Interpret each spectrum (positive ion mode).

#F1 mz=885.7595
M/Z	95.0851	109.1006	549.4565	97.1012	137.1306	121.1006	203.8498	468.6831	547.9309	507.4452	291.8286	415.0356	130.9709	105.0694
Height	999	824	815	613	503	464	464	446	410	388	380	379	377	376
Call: Tentative composition C55H101N2O6+. This ion alone may not settle the call. Retention 68.1 min.

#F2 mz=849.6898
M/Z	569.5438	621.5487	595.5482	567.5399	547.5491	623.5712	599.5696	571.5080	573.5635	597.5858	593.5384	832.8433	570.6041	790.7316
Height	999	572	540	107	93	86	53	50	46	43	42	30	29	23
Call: Composition C53H94NaO6+; not identified further. A better scan would help confirm this. Retention 68.2 min.

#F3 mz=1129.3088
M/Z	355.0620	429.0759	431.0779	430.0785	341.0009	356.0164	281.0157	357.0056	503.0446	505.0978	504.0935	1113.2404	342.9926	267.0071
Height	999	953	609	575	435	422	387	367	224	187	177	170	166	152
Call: Likely siloxane background ion. A better scan would help confirm this. Retention 68.2 min.

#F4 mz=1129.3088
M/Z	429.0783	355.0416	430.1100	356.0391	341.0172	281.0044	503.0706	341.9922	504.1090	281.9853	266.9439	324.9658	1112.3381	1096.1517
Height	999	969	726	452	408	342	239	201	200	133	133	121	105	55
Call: Likely siloxane background ion. A better scan would help confirm this. Retention 68.2 min.

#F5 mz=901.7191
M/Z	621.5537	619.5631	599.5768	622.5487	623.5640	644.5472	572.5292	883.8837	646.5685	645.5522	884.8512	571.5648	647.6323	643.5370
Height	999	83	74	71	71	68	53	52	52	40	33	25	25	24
ann	C41H74NaO2+	C40H75O4+	-	-	-	-	-	-	-	-	-	-	-	-
Call: Tentative composition C57H98NaO6+. Retention 68.4 min.

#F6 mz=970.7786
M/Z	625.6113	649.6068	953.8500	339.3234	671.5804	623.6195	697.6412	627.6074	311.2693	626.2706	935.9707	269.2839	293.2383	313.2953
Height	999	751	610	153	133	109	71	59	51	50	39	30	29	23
ann	C40H81O4+	-	-	C22H43O2+	C43H77NO4+•	-	-	-	-	-	-	-	-	-
Call: Ion C63H104NO6+, likely [M+NH4]+ of C63H100O6; structure open. A better scan would help confirm this. Retention 68.5 min.

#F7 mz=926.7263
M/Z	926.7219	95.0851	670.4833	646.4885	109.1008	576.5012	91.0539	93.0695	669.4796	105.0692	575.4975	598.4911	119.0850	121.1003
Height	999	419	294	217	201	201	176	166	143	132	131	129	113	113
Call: Low-mass fragments fit 121.1003 C9H13+, 119.0850 C9H11+, 109.1008 C8H13+, 105.0692 C8H9+, 95.0851 C7H11+, 93.0695 C7H9+, 91.0539 C7H7+. Commonly read as 91.0539 (benzyl or tropylium), though other structures fit. Formula: undetermined. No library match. Retention 68.6 min.

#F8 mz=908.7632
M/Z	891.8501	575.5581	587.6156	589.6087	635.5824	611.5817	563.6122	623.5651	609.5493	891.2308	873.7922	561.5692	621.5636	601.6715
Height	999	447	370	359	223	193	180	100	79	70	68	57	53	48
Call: Tentative composition C58H102NO6+. Retention 68.7 min.

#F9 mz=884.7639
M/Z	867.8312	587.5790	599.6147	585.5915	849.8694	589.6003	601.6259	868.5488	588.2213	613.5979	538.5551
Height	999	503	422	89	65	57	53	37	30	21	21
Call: Tentative composition C56H102NO6+. Much of the strong signal is not assigned to this ion. Retention 68.8 min.

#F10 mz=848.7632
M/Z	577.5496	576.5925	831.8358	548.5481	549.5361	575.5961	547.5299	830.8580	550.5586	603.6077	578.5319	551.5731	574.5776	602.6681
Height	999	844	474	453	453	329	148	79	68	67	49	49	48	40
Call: Tentative composition C53H102NO6+. Retention 68.8 min.

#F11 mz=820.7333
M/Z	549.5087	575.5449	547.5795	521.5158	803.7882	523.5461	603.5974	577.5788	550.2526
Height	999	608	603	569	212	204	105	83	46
ann	-	-	C38H75O+	-	-	-	-	-	-
Call: Composition C51H98NO6+; not identified further. A better scan would help confirm this. Retention 68.8 min.

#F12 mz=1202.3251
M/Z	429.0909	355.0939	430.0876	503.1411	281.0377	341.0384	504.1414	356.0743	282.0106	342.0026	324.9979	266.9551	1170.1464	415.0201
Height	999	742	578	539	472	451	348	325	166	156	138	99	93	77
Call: Likely siloxane background ion. A better scan would help confirm this. Retention 68.9 min.

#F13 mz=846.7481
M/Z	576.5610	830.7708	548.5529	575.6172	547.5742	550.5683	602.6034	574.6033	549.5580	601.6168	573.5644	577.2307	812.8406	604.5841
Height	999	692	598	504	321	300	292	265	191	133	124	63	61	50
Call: Composition C53H100NO6+; not identified further. A better scan would help confirm this. Retention 68.9 min.

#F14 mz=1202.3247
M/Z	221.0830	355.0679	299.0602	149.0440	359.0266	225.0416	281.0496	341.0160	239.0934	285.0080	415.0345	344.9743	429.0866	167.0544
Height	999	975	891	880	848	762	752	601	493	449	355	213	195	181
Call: Low-mass fragments fit 149.0440 C5H9O5+. Formula: undetermined. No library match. Retention 68.9 min.

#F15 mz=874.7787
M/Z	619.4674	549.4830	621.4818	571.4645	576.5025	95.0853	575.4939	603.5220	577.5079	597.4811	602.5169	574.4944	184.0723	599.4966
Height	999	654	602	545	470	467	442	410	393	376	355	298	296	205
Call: Composition C55H104NO6+; not identified further. Retention 68.9 min.

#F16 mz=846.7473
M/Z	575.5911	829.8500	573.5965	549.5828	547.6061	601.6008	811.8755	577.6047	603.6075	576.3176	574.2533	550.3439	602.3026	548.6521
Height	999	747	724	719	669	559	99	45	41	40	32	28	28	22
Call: Composition C53H100NO6+; not identified further. A better scan would help confirm this. Retention 69.0 min.

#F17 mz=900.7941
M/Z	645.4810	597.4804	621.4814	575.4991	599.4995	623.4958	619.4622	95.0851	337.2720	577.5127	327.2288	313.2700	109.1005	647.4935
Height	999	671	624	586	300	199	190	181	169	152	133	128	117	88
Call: Composition C57H106NO6+; not identified further. Much of the strong signal is not assigned to this ion. Retention 69.0 min.

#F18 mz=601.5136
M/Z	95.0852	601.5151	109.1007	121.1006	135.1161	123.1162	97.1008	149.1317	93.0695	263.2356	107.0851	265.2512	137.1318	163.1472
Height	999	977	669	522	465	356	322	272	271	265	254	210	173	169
ann	C7H11+	C39H69O4+ (precursor)	C8H13+	C9H13+	C10H15+	C9H15+	C7H13+	C11H17+	C7H9+	C18H31O+	C8H11+	C18H33O+	C10H17+	C12H19+
Call: Ion C39H69O4+, likely [M+H-H2O]+ of C39H70O5; structure open. Retention 69.1 min.

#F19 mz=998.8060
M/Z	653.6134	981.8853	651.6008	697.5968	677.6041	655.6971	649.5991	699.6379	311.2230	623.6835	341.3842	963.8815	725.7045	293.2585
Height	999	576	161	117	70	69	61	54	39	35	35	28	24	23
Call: Composition C65H108NO6+; not identified further. A better scan would help confirm this. Retention 69.3 min.

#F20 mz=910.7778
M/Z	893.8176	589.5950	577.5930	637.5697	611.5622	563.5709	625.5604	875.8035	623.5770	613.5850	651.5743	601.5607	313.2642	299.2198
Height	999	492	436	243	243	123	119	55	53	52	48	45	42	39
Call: Tentative composition C58H104NO6+. A better scan would help confirm this. Retention 69.3 min.

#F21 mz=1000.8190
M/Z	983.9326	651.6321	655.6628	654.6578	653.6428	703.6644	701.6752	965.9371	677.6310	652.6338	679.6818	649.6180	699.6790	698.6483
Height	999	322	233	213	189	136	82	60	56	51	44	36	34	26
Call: Tentative composition C65H108NO6+. The selected precursor is its M+2 isotope peak. Retention 69.3 min.

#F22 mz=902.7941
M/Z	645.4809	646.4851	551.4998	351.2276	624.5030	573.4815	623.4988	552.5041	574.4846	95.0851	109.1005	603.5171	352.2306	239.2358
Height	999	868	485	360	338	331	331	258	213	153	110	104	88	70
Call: Low-mass fragments fit 109.1005 C8H13+, 95.0851 C7H11+. Formula: undetermined. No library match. Retention 69.5 min.

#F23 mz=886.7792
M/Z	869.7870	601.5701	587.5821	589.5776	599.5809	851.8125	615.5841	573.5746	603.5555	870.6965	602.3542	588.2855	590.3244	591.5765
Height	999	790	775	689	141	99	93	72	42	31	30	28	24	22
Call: Composition C56H104NO6+; not identified further. A better scan would help confirm this. Retention 69.5 min.

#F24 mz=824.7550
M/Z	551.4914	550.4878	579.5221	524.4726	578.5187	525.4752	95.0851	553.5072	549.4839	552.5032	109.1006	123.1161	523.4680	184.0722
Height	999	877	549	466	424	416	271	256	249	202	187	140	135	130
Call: Low-mass fragments fit 123.1161 C9H15+, 109.1006 C8H13+, 95.0851 C7H11+. Formula: undetermined. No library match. Retention 69.7 min.

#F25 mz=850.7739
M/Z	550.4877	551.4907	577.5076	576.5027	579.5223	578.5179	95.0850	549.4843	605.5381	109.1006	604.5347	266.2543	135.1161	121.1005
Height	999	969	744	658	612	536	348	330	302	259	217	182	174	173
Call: Tentative composition C53H102NO6+. The selected precursor is its M+2 isotope peak. Retention 69.7 min.

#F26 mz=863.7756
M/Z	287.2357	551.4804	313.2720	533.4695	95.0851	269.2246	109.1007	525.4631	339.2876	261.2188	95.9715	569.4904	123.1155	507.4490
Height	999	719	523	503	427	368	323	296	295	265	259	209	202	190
ann	C20H31O+	-	C19H37O3+	-	C7H11+	C20H29+	C8H13+	-	C21H39O3+	-	-	-	C9H15+	C31H59N2O3+
Call: Tentative composition C53H103N2O6+. This ion alone may not settle the call. Retention 69.7 min.

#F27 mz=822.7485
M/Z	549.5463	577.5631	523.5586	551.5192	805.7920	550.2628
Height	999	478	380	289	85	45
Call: Tentative composition C51H100NO6+. A better scan would help confirm this. Retention 69.8 min.

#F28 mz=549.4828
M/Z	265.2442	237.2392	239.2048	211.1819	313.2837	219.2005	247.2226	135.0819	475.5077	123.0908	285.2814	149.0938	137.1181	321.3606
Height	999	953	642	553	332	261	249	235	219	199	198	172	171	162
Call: Composition C35H65O4+; not identified further. A better scan would help confirm this. Much of the strong signal is not assigned to this ion. Retention 69.8 min.

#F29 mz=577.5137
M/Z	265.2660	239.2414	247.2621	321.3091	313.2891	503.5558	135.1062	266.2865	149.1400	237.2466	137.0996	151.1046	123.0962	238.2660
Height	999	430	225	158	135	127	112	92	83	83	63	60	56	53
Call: Composition C37H69O4+; not identified further. A better scan would help confirm this. Retention 69.8 min.

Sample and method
Species: Mus musculus
Mass spectrometer: LTQ Orbitrap Velos Pro
Preparation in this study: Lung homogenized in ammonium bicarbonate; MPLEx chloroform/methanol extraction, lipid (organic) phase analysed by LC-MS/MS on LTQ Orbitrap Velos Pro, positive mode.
This injection: time: 4 days; material: lung; method: lipidomics LC-MS/MS positive mode, LTQ Orbitrap Velos Pro
Study: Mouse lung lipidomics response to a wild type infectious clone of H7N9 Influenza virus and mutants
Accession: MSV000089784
